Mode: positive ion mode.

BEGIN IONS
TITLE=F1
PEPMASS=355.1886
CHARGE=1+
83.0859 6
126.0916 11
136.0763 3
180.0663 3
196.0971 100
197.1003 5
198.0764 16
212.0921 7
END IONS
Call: Low-mass fragments fit 126.0916 C7H12NO+, 83.0859 C6H11+. Formula: undetermined. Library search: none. Observed at 187 s.

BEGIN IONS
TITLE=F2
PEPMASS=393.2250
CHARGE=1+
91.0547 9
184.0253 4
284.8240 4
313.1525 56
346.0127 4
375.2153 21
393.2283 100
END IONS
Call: Precursor loses H2O to 375.2153. Low-mass fragments fit 91.0547 C7H7+. Possible markers: 91.0547 (benzyl or tropylium). Formula: undetermined. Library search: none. Observed at 185 s.

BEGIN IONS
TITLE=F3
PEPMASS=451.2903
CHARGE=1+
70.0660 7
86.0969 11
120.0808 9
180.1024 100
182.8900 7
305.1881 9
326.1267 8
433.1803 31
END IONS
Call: Low-mass fragments fit 120.0808 C8H10N+, 86.0969 C5H12N+, 70.0660 C4H8N+. Formula: undetermined. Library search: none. Observed at 184 s.

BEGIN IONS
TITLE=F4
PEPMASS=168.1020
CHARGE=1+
84.9599 81
85.9634 4
102.9703 13
107.0858 4 C8H11+ (loss of CH3NO2)
108.0809 100 C7H10N+ (loss of C2H4O2)
109.0651 3
120.9811 4
121.1015 3
126.9558 3
143.9970 4
150.0917 10 C9H12NO+ (loss of H2O)
168.1023 26 precursor
END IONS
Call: Best ion formula, uncertain: C9H14NO2+. Observed at 187 s.

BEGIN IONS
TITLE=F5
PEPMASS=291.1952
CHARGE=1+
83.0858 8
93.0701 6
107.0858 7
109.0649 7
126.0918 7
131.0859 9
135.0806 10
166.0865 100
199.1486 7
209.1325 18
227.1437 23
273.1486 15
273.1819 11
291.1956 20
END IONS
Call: Composition C18H27O3+; not identified further. This scan alone may not settle the call. Some main peaks are unassigned, so the spectrum may be mixed. Observed at 184 s.

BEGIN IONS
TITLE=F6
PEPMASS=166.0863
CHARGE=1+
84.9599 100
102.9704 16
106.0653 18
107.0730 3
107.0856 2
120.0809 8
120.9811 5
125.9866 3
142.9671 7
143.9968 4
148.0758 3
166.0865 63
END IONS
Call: Composition C9H12NO2+; not identified further. Some main peaks are unassigned, so the spectrum may be mixed. Observed at 182 s.

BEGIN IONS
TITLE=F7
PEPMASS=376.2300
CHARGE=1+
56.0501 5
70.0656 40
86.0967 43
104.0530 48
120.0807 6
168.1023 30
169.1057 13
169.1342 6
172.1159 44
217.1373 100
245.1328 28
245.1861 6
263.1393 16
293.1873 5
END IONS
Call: Low-mass fragments fit 169.1342 C9H17N2O+, 120.0807 C8H10N+, 86.0967 C5H12N+, 70.0656 C4H8N+, 56.0501 C3H6N+. Possible markers: 86.0967 (leucine or isoleucine immonium), 70.0656 (proline immonium). Formula: undetermined. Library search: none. Observed at 188 s.

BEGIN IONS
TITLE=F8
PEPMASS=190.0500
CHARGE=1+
131.0854 6
145.1016 6
162.0553 100 C9H8NO2+ (loss of CO)
163.0590 6
163.1127 4
173.0966 6
190.0502 75 precursor
END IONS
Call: C10H8NO3+; most likely C10H7NO3 as [M+H]+. No structure assigned. Likely class: Quinolines and derivatives. This scan alone may not settle the call. Observed at 188 s.
Candidates for C10H7NO3 [M+H]+, with the chance of each: Kynurenic acid, O=C(O)c1cc(=O)c2ccccc2[nH]1, p=48% | 8-hydroxy-2-quinolinecarboxylic acid, O=C(O)c1ccc2cccc(O)c2n1, p=6% | none of these, p=46%

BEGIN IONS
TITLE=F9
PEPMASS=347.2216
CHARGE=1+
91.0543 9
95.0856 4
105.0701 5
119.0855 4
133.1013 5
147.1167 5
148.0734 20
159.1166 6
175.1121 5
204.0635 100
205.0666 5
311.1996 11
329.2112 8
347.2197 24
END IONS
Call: C21H31O4+; most likely C21H30O4 as [M+H]+. No structure assigned. Observed at 186 s.

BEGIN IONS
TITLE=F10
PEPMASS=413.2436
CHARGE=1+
91.0548 4 C7H7+
107.0496 7 C7H7O+
109.1015 3
122.0966 23 C8H12N+
145.1014 4 C11H13+
164.1075 12 C10H14NO+
182.1179 100 C10H16NO2+
183.1194 4
247.1809 21 C15H23N2O+ (loss of C9H10O3)
289.1916 5 C17H25N2O2+ (loss of C7H8O2)
307.2012 54 C17H27N2O3+ (loss of C7H6O)
331.1914 12 C20H27O4+ (loss of C4H6N2)
377.2864 3
395.2955 6
END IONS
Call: Best ion formula, uncertain: C24H33N2O4+. Observed at 189 s.

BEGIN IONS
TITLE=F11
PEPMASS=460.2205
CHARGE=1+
70.0655 7 C4H8N+
72.0811 22 C4H10N+
86.0967 21 C5H12N+
89.0599 47
89.1074 7 C4H13N2+
133.0861 19
153.1865 5
343.9710 5
460.2215 100 precursor
END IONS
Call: Best ion formula, uncertain: C25H31N3NaO4+. This scan alone may not settle the call. Observed at 181 s.

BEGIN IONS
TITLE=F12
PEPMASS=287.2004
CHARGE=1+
95.0856 11 C7H11+ (loss of C12H16O2)
131.0853 9 C10H11+ (loss of C9H16O2)
133.1013 11 C10H13+ (loss of C9H14O2)
136.0755 13
145.1009 27 C11H13+ (loss of C8H14O2)
157.1019 12 C12H13+ (loss of C7H14O2)
159.1174 13 C12H15+ (loss of C7H12O2)
164.0706 66
173.0965 10 C12H13O+ (loss of C7H14O)
175.1125 9 C12H15O+ (loss of C7H12O)
227.1785 11
241.1941 9
269.1908 53 C19H25O+ (loss of H2O)
287.2003 100 precursor
END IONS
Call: Composition C19H27O2+; not identified further. Observed at 179 s.
Candidates for C19H28O3 [M+H-H2O]+, with the chance of each: 11-Ketoandrosterone, CC12CC(=O)C3C(CCC4CC(O)CCC43C)C1CCC2=O, p=41% | CC12CCC3C(CC(=O)C4(O)CCCCC34C)C1CCC2=O, p=3% | none of these, p=56%

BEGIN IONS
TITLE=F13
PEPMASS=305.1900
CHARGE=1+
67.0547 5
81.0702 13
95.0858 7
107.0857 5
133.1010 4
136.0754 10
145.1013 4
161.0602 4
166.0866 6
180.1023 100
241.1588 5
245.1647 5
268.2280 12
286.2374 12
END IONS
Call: Low-mass fragments fit 107.0857 C8H11+, 95.0858 C7H11+, 81.0702 C6H9+. Formula: undetermined. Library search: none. Observed at 184 s.

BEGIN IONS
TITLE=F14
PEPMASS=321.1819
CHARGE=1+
55.0548 8 C4H7+
83.0858 19 C6H11+
108.0812 3
126.0916 35 C7H12NO+ (loss of C10H13NO3)
136.0760 3
150.0918 4 C9H12NO+ (loss of C8H13NO3)
178.0866 23 C10H12NO2+ (loss of C7H13NO2)
196.0971 100 C10H14NO3+ (loss of C7H11NO)
197.1004 6
276.1589 2
303.1693 4
321.1812 60 precursor
END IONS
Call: Best ion formula, uncertain: C17H25N2O4+. Observed at 188 s.

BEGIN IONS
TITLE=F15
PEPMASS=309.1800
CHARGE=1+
55.0548 17 C4H7+
81.0702 3
83.0858 42 C6H11+
109.0649 2
126.0915 100 C7H12NO+ (loss of C9H13NO3)
127.0952 3
138.0916 4 C8H12NO+ (loss of C8H13NO3)
166.0866 32 C9H12NO2+ (loss of C7H13NO2)
184.0980 2
291.1703 43 C16H23N2O3+ (loss of H2O)
292.1742 4
309.1796 6 precursor
END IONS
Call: Best ion formula, uncertain: C16H25N2O4+. This scan alone may not settle the call. Observed at 185 s.
Candidates for C16H24N2O4 [M+H]+, with the chance of each: COC(=O)C(CC(C)C)NC(=O)C(N)Cc1ccc(O)cc1 (in silico), p=10% | none of these, p=90%

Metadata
Organism: Rattus norvegicus
Mass spectrometer: Q Exactive
Preparation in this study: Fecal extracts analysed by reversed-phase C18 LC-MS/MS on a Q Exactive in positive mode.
Setting: chronic disruption of rhythms
Material: feces
Treatment: prebiotic diet
Dataset: ONR Primary - Rat - fecal
